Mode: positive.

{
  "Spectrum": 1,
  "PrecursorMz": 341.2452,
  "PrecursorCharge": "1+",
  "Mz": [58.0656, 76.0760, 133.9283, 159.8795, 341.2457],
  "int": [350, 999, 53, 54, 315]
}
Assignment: Ion formula probably C21H34NaO2+. This ion alone may not settle the call. Much of the strong signal is not assigned to this ion. RT 458 s.

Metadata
Source: Rattus norvegicus
Acquired on: Q Exactive
Preparation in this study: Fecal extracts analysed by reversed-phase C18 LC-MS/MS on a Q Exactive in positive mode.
This injection: treatment: control diet; setting: normal light-dark cycle; material: feces
Study: ONR Primary - Rat - fecal
Accession: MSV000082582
